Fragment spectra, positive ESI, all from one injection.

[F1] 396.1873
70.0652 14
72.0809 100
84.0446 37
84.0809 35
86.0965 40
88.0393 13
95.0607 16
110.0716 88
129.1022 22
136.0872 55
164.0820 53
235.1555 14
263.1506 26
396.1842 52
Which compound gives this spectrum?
Losses from the precursor: C12H20O10 to 72.0809. By mass alone: 136.0872 C7H10N3+, 110.0716 C5H8N3+, 72.0809 C4H10N+. Candidate ion formulas, none certain: C17H26N5O6+ (score 0.13, explains 97%). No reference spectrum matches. The spectrum may be mixed. RT 4.5 min. Energy setting: 32.

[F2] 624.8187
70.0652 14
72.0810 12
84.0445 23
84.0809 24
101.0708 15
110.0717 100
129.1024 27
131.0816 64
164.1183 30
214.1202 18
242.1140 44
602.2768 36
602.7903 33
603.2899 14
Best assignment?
By mass alone: 164.1183 C9H14N3+, 131.0816 C5H11N2O2+, 110.0717 C5H8N3+. No confident formula. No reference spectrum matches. RT 4.4 min. Energy setting: 32.

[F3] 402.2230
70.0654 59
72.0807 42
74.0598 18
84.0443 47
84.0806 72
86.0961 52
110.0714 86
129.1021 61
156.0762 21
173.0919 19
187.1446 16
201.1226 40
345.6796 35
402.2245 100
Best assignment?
By mass alone: 129.1021 C6H13N2O+, 110.0714 C5H8N3+, 84.0806 C5H10N+. Candidate ion formulas, none certain: C18H32N3O7+ (score 0.24, explains 72%). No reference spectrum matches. RT 4.4 min. Energy setting: 32.

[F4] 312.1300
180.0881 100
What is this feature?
Losses from the precursor: C5H8O4 to 180.0881. C12H18N5O5+; most likely C12H17N5O5 as [M+H]+. No structure assigned. A better scan would help confirm this. Estimated probability 0.77. RT 4.4 min. Energy setting: 32.
Structure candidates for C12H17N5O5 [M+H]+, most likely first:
- 0.19 N2,N2-Dimethylguanosine, CN(C)c1nc2c(ncn2C2OC(CO)C(O)C2O)c(=O)[nH]1
- 0.03 CCNc1nc2c(=O)[nH]cnc2n1C1OC(CO)C(O)C1O
- 0.78 not listed

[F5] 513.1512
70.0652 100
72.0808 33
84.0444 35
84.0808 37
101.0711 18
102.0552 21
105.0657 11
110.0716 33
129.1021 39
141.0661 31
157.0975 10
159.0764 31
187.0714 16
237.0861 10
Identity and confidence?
By mass alone: 129.1021 C6H13N2O+, 84.0808 C5H10N+, 70.0652 C4H8N+. No confident formula. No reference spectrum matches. The spectrum may be mixed. RT 4.4 min. Energy setting: 32.

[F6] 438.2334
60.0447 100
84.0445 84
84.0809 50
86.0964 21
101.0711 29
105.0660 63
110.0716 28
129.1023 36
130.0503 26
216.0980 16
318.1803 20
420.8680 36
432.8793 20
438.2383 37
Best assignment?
By mass alone: 105.0660 C3H9N2O2+, 84.0445 C4H6NO+, 60.0447 C2H6NO+. No confident formula. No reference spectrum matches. RT 4.4 min. Energy setting: 32.

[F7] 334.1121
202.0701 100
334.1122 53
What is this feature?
Losses from the precursor: C5H8O4 to 202.0701. Tentative composition C12H17N5NaO5+. Estimated probability 0.52. RT 4.4 min. Energy setting: 32.
Structure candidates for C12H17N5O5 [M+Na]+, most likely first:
- 0.16 N2,N2-Dimethylguanosine, CN(C)c1nc2c(ncn2C2OC(CO)C(O)C2O)c(=O)[nH]1
- 0.05 CCNc1nc2c(ncn2C2OC(CO)C(O)C2O)c(=O)[nH]1
- 0.79 not listed

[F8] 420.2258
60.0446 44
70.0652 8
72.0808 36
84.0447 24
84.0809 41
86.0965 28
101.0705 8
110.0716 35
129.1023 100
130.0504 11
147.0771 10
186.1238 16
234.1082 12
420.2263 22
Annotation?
By mass alone: 129.1023 C6H13N2O+, 84.0809 C5H10N+, 60.0446 C2H6NO+. No confident formula. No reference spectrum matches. The spectrum may be mixed. RT 4.5 min. Energy setting: 32.

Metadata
Sample origin: Homo sapiens
Mass spectrometer: Thermo Q Exactive HF-X Orbitrap
Clinical group: low semen quality
Material: seminal plasma
Birth outcome: Not-live birth
Sample: chromatography: Reversed phase; Acquity UPLC HSS T3 C18 (100 x 2.1mm, 1.8um); seminal quality: LSQ
Title: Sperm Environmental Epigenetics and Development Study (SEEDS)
